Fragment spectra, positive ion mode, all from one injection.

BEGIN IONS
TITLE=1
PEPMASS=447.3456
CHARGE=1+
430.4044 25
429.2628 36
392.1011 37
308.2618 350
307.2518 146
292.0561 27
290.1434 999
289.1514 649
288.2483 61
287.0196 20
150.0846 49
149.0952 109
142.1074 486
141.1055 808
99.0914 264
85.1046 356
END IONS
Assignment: Best ion formula, uncertain: C28H47O4+. This scan alone may not settle the call. Much of the strong signal is not assigned to this ion. RT 25.7 min.

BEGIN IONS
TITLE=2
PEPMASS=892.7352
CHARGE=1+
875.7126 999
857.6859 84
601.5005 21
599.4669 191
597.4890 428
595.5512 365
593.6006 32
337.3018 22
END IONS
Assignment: Best ion formula, uncertain: C57H98NO6+. This scan alone may not settle the call. (p = 0.82). RT 25.9 min.

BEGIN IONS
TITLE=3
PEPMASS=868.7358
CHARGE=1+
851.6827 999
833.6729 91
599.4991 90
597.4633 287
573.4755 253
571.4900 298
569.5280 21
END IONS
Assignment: Best ion formula, uncertain: C55H98NO6+. Much of the strong signal is not assigned to this ion. RT 26.2 min.

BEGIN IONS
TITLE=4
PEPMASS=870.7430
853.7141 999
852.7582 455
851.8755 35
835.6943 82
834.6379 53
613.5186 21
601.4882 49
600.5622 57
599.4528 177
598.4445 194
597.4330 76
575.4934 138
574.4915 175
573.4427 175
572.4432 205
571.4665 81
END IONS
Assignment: Composition C55H98NO6+; not identified further. The selected precursor is its M+2 isotope peak. (p = 0.94). RT 26.2 min.

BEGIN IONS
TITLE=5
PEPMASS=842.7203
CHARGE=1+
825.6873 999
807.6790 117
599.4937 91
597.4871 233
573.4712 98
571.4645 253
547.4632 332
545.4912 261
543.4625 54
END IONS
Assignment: Composition C53H96NO6+; not identified further. This scan alone may not settle the call. RT 26.1 min.

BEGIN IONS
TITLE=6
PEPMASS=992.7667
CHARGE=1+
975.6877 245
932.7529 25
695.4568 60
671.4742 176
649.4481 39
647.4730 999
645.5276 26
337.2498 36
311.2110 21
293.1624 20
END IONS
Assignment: Composition C65H102NO6+; not identified further. This scan alone may not settle the call. RT 26.0 min.

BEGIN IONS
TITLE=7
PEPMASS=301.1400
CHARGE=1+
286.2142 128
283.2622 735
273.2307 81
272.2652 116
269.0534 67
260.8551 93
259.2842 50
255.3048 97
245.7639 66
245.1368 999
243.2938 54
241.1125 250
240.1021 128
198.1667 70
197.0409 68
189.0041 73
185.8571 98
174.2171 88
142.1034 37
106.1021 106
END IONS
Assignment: Best ion formula, uncertain: C16H22NaO4+. This scan alone may not settle the call. RT 25.9 min.

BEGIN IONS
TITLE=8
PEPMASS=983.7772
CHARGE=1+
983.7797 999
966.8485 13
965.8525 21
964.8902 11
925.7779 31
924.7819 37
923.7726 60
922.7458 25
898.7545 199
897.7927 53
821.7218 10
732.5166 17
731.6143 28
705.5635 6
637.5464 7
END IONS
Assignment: Best ion formula, uncertain: C63H103N2O6+. This ion alone may not settle the call. RT 26.0 min.

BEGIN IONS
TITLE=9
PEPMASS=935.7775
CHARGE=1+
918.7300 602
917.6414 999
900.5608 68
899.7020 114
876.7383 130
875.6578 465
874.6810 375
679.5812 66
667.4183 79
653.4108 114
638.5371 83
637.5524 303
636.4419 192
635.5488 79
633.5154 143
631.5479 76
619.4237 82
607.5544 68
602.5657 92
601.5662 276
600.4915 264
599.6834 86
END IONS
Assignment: Best ion formula, uncertain: C59H103N2O6+. This ion alone may not settle the call. RT 26.3 min.

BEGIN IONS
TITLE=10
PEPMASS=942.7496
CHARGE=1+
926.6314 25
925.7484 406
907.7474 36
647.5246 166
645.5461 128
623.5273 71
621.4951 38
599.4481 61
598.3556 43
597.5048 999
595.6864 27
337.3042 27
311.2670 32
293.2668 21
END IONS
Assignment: Main product ions: 647.5246 C40H71O6+, 645.5461 C41H73O5+. Best ion formula, uncertain: C61H100NO6+. RT 25.9 min.

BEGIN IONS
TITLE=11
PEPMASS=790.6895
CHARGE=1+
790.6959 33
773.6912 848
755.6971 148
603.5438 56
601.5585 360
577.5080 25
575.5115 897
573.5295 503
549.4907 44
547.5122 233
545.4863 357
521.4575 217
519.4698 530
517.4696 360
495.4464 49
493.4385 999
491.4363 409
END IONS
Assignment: Best ion formula, uncertain: C49H92NO6+. RT 26.0 min.

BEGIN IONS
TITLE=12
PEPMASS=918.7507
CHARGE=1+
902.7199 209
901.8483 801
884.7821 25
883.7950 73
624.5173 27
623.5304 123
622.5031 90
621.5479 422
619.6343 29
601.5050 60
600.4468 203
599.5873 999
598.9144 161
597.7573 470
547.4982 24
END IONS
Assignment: Fragments: 902.7199 C58H96NO6+, 622.5031 C37H68NO6+. Best ion formula, uncertain: C59H100NO6+. RT 26.1 min.

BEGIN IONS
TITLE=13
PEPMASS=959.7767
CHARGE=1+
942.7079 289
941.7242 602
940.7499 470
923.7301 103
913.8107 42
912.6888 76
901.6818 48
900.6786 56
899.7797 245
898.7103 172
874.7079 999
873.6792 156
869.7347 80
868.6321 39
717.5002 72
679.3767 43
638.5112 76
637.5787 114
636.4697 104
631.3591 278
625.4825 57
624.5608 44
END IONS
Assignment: Best ion formula, uncertain: C61H103N2O6+. This ion alone may not settle the call. RT 26.1 min.

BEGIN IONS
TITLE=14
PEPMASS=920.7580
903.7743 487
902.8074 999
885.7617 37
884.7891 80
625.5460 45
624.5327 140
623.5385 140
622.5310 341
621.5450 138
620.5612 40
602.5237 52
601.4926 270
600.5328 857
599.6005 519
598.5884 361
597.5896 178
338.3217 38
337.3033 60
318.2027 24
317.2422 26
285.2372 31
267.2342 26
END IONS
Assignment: Best ion formula, uncertain: C59H100NO6+. The selected precursor is its M+2 isotope peak. (p = 0.62). RT 26.1 min.

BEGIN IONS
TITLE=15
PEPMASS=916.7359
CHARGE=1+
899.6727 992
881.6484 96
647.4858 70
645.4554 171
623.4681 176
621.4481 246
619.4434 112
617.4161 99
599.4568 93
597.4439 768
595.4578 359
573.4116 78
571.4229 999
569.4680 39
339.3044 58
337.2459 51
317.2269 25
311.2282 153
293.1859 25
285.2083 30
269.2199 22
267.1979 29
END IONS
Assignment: Fragments: 623.4681 C40H63O5+, 621.4481 C40H61O5+, 339.3044 C25H39+. Best ion formula, uncertain: C59H98NO6+. RT 25.8 min.

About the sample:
Sample origin: Homo sapiens
Study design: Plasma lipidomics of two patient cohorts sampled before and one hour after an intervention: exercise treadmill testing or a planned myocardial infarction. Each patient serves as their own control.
Sample metadata: extract: modified Folch chloroform/methanol; method: LC-MS positive mode, Orbitrap Velos, CSH column; material: plasma
Data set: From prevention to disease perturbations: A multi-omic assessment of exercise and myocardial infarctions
